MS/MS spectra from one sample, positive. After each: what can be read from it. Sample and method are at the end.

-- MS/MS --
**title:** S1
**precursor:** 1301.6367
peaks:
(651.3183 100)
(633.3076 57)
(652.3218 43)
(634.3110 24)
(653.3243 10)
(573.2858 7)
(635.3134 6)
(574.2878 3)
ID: Ion formula probably C76H85N8O12+. This ion alone may not settle the call. Some main peaks are unassigned, so the spectrum may be mixed. It comes off at 351 s.

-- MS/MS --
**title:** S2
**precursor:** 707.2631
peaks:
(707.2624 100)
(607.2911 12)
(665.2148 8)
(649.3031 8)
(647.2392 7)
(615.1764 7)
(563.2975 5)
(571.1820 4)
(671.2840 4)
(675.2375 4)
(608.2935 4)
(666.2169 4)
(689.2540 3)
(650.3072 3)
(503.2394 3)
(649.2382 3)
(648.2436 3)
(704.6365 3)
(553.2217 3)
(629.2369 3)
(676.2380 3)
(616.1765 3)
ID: Precursor loses CH4O to 675.2375, HCl to 671.2840, C3H6 to 665.2148, C2H4O2 to 647.2392. No formula scored well. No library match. It comes off at 397 s.

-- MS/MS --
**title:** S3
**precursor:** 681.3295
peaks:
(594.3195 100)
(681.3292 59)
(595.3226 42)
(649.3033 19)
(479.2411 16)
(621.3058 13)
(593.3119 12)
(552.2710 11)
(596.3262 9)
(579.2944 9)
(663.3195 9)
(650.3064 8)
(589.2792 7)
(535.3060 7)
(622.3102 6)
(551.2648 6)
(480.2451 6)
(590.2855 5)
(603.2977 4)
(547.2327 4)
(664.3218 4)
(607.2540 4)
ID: Precursor loses CH4O to 649.3033, C2H4O2 to 621.3058. No formula scored well. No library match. It comes off at 363 s.

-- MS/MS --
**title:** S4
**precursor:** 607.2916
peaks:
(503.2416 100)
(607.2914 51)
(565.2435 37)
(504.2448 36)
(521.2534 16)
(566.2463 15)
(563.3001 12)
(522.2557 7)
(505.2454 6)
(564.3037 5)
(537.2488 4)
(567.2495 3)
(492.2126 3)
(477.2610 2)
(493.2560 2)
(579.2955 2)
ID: Precursor loses C3H6 to 565.2435, CO2 to 563.3001. No formula scored well. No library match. It comes off at 377 s.

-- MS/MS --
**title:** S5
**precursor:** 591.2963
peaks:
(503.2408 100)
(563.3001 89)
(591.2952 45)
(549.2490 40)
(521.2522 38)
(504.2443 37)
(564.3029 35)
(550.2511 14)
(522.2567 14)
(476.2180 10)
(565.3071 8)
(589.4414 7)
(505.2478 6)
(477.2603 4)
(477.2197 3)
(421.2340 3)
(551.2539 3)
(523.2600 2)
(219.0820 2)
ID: Precursor loses CO to 563.3001, C3H6 to 549.2490. No formula scored well. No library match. It comes off at 379 s.

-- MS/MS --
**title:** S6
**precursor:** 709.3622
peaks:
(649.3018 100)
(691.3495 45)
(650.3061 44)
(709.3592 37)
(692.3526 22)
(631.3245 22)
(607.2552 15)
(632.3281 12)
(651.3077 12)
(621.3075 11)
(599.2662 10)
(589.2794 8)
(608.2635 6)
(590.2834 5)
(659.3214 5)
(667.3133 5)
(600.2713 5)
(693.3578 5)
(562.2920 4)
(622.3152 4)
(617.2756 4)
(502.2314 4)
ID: Ion formula probably C41H49N4O7+. Confidence 0.63. It comes off at 366 s.
Peaks: 562.2920 = C32H40N3O6+ (C9H9NO lost) | 589.2794 = C36H37N4O4+ (C5H12O3 lost) | 600.2713 = C34H38N3O7+ (C7H11N lost) | 607.2552 = C35H35N4O6+ (C6H14O lost) | 608.2635 = C37H38NO7+ (C4H11N3 lost) | 621.3075 = C37H41N4O5+ (C4H8O2 lost) | 622.3152 = C39H44NO6+ (C2H5N3O lost) | 631.3245 = C36H45N3O7+• | 649.3018 = C38H41N4O6+ (C3H8O lost) | 659.3214 = C40H43N4O5+ (CH6O2 lost) | 667.3133 = C38H43N4O7+ (C3H6 lost) | 691.3495 = C41H47N4O6+ (H2O lost) | 709.3592 = C41H49N4O7+ precursor

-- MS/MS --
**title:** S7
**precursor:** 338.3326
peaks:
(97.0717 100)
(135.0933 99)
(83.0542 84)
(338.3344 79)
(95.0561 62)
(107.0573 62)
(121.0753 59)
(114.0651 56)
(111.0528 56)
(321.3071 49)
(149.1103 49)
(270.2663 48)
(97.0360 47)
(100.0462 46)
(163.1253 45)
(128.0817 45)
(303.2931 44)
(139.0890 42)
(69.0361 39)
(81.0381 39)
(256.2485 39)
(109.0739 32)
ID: Low-mass fragments fit 128.0817 C5H10N3O+. No formula scored well. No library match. It comes off at 356 s.

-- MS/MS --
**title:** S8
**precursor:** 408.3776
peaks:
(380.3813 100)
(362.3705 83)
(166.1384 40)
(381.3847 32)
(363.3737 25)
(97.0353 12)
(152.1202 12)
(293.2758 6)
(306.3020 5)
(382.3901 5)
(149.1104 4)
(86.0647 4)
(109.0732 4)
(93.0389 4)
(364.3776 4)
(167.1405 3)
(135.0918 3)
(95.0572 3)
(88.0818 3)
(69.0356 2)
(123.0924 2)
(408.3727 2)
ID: Precursor loses CO to 380.3813, CH2O2 to 362.3705. No formula scored well. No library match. It comes off at 376 s.

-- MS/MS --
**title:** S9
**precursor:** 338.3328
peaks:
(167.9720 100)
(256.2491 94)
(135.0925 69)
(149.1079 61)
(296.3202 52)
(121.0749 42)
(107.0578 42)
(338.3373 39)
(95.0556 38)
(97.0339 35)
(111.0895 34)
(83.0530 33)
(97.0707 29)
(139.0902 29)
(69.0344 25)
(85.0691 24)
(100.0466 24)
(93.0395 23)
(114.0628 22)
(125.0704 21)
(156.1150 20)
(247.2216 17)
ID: No formula scored well. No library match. It comes off at 391 s.

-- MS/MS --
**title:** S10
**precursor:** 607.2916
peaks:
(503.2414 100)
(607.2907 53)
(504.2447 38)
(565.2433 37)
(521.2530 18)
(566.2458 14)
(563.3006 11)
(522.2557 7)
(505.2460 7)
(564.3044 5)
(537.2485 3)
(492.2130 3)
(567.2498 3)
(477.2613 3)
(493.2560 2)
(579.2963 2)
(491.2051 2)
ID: Precursor loses C3H6 to 565.2433, CO2 to 563.3006. No formula scored well. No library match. It comes off at 379 s.

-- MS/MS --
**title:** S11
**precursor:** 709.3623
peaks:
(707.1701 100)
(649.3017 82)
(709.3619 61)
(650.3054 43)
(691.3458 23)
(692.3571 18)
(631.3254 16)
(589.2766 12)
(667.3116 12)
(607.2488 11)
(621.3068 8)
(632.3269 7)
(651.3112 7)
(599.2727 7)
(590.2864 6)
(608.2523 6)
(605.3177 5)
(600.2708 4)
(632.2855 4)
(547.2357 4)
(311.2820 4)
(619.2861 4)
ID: Ion formula probably C41H49N4O7+. It comes off at 371 s.

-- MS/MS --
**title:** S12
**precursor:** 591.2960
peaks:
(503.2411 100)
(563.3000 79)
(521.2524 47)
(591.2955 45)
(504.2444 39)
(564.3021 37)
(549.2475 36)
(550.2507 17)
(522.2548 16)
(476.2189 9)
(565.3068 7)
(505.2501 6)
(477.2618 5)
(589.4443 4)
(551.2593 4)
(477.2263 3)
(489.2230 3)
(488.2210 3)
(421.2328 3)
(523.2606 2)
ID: Precursor loses CO to 563.3000, C3H6 to 549.2475. No formula scored well. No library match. It comes off at 374 s.

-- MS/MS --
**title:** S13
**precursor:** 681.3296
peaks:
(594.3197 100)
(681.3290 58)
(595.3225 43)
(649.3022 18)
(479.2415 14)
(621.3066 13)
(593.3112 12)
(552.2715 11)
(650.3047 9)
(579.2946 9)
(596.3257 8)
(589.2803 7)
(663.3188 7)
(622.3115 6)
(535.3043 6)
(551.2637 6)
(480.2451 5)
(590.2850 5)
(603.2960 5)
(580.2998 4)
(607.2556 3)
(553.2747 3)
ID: Precursor loses CH4O to 649.3022, C2H4O2 to 621.3066. No formula scored well. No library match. It comes off at 359 s.

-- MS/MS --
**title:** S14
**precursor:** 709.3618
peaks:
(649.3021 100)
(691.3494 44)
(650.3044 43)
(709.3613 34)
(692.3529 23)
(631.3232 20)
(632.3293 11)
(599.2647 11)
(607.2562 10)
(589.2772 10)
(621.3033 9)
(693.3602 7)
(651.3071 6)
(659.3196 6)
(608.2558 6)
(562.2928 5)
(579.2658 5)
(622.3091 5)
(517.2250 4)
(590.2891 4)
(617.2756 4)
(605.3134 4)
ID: Ion formula probably C41H49N4O7+. Confidence 0.63. It comes off at 365 s.
Peaks: 579.2658 = C39H35N2O3+ (C2H14N2O4 lost) | 607.2562 = C35H35N4O6+ (C6H14O lost) | 631.3232 = C36H45N3O7+• | 649.3021 = C38H41N4O6+ (C3H8O lost) | 691.3494 = C41H47N4O6+ (H2O lost) | 709.3613 = C41H49N4O7+ precursor

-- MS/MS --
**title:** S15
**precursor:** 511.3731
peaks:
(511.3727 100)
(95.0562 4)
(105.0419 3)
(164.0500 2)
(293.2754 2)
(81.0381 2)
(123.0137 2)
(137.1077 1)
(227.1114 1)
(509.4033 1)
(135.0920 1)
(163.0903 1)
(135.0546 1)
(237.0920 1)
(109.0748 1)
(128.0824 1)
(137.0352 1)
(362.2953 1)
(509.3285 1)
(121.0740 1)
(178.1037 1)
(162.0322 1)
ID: Low-mass fragments fit 137.1077 C8H13N2+, 135.0920 C8H11N2+. No formula scored well. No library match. It comes off at 387 s.

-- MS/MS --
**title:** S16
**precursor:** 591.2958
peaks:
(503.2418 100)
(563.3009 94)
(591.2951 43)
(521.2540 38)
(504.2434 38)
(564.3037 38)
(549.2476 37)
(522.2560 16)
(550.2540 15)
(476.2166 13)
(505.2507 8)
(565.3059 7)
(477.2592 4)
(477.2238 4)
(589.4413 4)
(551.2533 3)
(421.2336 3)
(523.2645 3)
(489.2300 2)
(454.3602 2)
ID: Precursor loses CO to 563.3009, C3H6 to 549.2476. No formula scored well. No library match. It comes off at 373 s.

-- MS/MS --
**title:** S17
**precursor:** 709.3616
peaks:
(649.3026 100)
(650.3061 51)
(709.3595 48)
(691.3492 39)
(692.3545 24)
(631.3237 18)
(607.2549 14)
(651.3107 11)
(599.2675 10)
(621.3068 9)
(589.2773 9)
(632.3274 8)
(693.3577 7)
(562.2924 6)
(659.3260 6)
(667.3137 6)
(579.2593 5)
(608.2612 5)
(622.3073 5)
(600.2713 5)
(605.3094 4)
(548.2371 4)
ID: Ion formula probably C41H49N4O7+. Confidence 0.63. It comes off at 368 s.
Peaks: 579.2593 = C34H35N4O5+ (C7H14O2 lost) | 599.2675 = C39H37NO5+• | 607.2549 = C35H35N4O6+ (C6H14O lost) | 621.3068 = C37H41N4O5+ (C4H8O2 lost) | 631.3237 = C36H45N3O7+• | 649.3026 = C38H41N4O6+ (C3H8O lost) | 667.3137 = C38H43N4O7+ (C3H6 lost) | 691.3492 = C41H47N4O6+ (H2O lost) | 692.3545 = C41H48N4O6+• | 709.3595 = C41H49N4O7+ precursor

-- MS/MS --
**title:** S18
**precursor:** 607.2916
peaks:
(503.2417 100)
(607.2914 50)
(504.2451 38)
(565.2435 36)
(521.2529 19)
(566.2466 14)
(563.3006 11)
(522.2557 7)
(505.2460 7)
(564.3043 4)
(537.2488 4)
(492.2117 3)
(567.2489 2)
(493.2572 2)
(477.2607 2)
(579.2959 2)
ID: Precursor loses C3H6 to 565.2435, CO2 to 563.3006. No formula scored well. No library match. It comes off at 382 s.

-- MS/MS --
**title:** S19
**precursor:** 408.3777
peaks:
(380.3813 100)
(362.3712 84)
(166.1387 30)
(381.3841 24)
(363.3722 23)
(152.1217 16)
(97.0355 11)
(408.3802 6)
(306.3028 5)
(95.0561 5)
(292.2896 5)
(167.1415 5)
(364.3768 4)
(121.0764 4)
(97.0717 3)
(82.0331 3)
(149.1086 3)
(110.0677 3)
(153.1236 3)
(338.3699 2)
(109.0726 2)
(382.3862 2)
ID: Precursor loses CO to 380.3813, CH2O2 to 362.3712. No formula scored well. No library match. It comes off at 373 s.

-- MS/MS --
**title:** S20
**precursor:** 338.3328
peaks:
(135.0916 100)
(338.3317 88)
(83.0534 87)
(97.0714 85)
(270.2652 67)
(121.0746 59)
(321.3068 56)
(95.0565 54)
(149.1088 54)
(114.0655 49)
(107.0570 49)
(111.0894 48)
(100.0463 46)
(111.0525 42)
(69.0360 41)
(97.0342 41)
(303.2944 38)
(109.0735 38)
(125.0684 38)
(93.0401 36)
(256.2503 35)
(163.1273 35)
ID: Precursor loses NH3 to 321.3068, H2O + NH3 to 303.2944. Low-mass fragments fit 135.0916 C8H11N2+. No formula scored well. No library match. It comes off at 355 s.

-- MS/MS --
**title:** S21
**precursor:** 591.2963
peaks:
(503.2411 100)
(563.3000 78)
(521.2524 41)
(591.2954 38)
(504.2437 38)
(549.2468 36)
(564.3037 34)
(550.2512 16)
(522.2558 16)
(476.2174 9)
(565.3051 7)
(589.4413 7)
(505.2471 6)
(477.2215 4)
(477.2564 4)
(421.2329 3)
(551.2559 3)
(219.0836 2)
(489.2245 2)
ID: Precursor loses CO to 563.3000, C3H6 to 549.2468. No formula scored well. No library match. It comes off at 377 s.

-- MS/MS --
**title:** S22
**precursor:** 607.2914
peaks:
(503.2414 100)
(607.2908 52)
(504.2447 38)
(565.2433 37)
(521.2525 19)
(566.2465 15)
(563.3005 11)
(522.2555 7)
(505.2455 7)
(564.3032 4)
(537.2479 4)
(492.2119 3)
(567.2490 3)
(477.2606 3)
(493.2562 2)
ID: Precursor loses C3H6 to 565.2433, CO2 to 563.3005. No formula scored well. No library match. It comes off at 380 s.

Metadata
Organism or sample type: Moorena bouillonii
Instrument: impact HD
Study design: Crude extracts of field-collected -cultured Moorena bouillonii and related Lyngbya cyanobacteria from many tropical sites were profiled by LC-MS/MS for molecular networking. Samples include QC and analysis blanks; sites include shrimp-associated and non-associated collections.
This injection: material: cyanobacterial biomass; shrimp association: shrimp; latitude and longitude as deposited: 13.44 N, 144.64 E; extract: dichloromethane-methanol (2:1); setting: Guam
Dataset: Moorena bouillonii extracts
